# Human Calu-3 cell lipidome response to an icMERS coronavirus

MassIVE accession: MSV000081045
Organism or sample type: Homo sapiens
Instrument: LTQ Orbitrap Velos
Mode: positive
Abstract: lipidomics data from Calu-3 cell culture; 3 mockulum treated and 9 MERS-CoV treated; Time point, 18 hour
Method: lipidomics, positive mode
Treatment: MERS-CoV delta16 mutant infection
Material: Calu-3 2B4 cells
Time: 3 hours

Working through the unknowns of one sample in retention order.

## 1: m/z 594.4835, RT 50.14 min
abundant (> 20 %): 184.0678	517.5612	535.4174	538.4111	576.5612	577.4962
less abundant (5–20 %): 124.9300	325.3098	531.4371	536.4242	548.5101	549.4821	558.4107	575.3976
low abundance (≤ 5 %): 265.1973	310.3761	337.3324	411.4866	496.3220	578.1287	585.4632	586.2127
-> Composition C32H69NO6P+; not identified further. This scan alone may not settle the call.

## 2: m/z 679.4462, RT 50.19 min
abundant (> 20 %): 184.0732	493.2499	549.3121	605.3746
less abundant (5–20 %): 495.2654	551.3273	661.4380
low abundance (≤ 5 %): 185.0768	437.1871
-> Mass differences fit H2O to 661.4380. Ranked ion formulas (unconfirmed): C44H59N2O4+ (96% of fragment height).

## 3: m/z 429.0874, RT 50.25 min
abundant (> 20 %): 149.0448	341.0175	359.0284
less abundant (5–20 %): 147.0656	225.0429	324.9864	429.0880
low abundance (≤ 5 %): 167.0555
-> Reads as siloxane background ion. Estimated probability 0.95.

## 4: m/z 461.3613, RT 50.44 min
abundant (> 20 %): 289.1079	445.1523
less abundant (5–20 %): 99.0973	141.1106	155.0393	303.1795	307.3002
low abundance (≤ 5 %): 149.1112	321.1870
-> Composition C29H49O4+; not identified further. This scan alone may not settle the call. Much of the strong signal is not assigned to this ion.

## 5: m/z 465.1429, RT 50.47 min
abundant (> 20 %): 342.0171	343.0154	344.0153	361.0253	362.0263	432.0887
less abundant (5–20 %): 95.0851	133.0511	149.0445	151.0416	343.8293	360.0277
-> Fragments with one fitting formula: 149.0445 C5H9O5+, 95.0851 C7H11+.

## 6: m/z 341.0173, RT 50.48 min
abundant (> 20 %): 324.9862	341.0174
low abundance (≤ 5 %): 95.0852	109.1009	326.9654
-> Ranked ion formulas (unconfirmed): C14H14ClN2O2S2+ (82% of fragment height).

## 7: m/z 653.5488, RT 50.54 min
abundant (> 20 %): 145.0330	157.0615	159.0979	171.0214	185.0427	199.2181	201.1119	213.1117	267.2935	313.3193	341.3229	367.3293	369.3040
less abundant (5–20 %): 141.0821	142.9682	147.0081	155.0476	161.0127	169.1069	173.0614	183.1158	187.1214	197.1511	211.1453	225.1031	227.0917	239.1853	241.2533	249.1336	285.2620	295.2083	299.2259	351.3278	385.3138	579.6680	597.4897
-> Composition C43H73O4+; not identified further. This scan alone may not settle the call.

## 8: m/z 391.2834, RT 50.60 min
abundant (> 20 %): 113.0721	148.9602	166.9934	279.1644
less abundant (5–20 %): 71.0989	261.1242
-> Ion formula probably C24H39O4+. This scan alone may not settle the call. Much of the strong signal is not assigned to this ion.

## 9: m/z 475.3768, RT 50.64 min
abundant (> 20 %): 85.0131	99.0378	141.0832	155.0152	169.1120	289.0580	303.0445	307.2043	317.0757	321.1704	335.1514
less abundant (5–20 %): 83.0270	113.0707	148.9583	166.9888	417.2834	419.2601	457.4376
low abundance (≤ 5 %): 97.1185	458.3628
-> Ion formula probably C30H51O4+. This scan alone may not settle the call. Much of the strong signal is not assigned to this ion.

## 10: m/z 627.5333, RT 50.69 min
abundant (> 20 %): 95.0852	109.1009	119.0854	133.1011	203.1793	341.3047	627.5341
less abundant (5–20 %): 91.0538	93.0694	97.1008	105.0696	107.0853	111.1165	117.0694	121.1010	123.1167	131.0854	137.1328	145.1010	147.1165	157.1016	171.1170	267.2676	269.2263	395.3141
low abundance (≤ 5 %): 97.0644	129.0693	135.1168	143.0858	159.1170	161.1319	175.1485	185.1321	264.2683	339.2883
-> Ion formula probably C41H71O4+.
Peaks: 627.5341: precursor; 395.3141: C24H43O4+; 341.3047: C21H41O3+; 269.2263: C20H29+; 267.2676: C18H35O+; 203.1793: C15H23+; 185.1321: C14H17+; 175.1485: C13H19+; 171.1170: C13H15+; 161.1319: C12H17+; 157.1016: C12H13+; 147.1165: C11H15+; 145.1010: C11H13+; 137.1328: C10H17+; 135.1168: C10H15+; 133.1011: C10H13+; 131.0854: C10H11+; 123.1167: C9H15+; 121.1010: C9H13+; 119.0854: C9H11+; 117.0694: C9H9+; 111.1165: C8H15+; 109.1009: C8H13+; 107.0853: C8H11+; 105.0696: C8H9+; 97.1008: C7H13+; 95.0852: C7H11+; 93.0694: C7H9+; 91.0538: C7H7+

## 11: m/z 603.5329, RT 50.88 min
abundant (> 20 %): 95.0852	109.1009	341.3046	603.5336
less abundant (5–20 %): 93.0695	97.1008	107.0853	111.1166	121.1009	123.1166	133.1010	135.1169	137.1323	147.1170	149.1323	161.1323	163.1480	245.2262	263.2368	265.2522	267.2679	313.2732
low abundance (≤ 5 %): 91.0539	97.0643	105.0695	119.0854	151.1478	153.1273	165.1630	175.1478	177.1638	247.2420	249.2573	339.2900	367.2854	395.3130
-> Ion C39H71O4+, likely [M+H-H2O]+ of C39H72O5; structure open. Class: Glycerolipids. Estimated probability 0.90.
Peaks: 603.5336: precursor; 367.2854: C22H39O4+; 341.3046: C21H41O3+; 339.2900: C21H39O3+; 313.2732: C19H37O3+; 267.2679: C18H35O+; 265.2522: C18H33O+; 263.2368: C18H31O+; 249.2573: C18H33+; 247.2420: C18H31+; 245.2262: C18H29+; 177.1638: C13H21+; 175.1478: C13H19+; 165.1630: C12H21+; 163.1480: C12H19+; 161.1323: C12H17+; 153.1273: C10H17O+; 151.1478: C11H19+; 149.1323: C11H17+; 147.1170: C11H15+; 137.1323: C10H17+; 135.1169: C10H15+; 133.1010: C10H13+; 123.1166: C9H15+; 121.1009: C9H13+; 119.0854: C9H11+; 111.1166: C8H15+; 109.1009: C8H13+; 107.0853: C8H11+; 105.0695: C8H9+; 97.1008: C7H13+; 97.0643: C6H9O+; 95.0852: C7H11+; 93.0695: C7H9+; 91.0539: C7H7+

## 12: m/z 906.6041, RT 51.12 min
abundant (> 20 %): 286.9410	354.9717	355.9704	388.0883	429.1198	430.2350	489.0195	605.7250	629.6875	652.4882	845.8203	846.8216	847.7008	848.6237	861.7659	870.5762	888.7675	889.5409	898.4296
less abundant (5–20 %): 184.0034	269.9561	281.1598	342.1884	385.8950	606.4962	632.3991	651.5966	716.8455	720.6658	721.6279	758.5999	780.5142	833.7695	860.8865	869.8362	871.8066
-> Ion formula probably C47H89NO13P+. This scan alone may not settle the call.

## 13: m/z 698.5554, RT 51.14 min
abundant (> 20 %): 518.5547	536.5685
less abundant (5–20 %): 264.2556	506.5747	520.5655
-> Reads as inorganic or metal-containing ion. Estimated probability 0.80.

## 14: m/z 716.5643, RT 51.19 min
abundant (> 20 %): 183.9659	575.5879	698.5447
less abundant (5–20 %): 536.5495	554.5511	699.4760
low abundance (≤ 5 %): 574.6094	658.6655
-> Ion formula probably C40H78NO9+. This scan alone may not settle the call.

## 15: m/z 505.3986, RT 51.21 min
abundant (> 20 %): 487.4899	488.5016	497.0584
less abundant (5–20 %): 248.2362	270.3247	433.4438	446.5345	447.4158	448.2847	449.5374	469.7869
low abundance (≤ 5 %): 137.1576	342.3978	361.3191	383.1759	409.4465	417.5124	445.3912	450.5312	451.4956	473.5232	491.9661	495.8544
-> Composition C30H53N2O4+; not identified further. This scan alone may not settle the call.

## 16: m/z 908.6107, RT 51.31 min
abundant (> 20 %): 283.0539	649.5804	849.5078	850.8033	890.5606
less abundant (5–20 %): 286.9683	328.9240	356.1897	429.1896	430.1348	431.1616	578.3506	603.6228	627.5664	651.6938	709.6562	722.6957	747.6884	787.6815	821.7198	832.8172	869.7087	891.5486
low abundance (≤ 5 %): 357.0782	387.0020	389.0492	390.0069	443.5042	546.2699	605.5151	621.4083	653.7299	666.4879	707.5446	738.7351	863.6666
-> Tentatively the lipid PI 38:3 (C47H85O13P, [M+NH4]+). What was isolated is the M+2 isotope of that ion. Estimated probability 0.61.
